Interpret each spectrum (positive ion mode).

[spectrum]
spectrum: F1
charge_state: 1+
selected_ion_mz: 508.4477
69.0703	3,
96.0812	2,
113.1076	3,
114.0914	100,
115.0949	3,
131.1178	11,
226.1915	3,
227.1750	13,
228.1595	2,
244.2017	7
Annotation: Small ions: 131.1178 C6H15N2O+, 114.0914 C6H12NO+. Formula: undetermined. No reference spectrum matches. Eluted at 6.8 min.

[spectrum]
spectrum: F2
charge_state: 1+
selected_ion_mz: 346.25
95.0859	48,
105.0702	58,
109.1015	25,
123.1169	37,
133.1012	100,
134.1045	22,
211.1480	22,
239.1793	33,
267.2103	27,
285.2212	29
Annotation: Small ions: 109.1015 C8H13+, 105.0702 C8H9+, 95.0859 C7H11+. Formula: undetermined. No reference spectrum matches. Eluted at 6.8 min.

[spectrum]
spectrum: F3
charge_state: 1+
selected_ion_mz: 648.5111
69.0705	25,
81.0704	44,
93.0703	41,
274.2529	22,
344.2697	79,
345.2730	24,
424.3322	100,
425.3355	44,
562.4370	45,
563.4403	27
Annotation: Small ions: 93.0703 C7H9+, 81.0704 C6H9+, 69.0705 C5H9+. Formula: undetermined. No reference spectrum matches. Eluted at 6.7 min.

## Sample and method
Organism or sample type: Euphorbiaceae
Instrument: Q-Exactive Plus
Preparation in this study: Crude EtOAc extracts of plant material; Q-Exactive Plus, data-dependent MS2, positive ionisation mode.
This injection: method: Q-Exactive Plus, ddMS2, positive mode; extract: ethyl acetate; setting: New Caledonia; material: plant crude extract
Study: New Caledonian Euphorbiaceae part1
Accession: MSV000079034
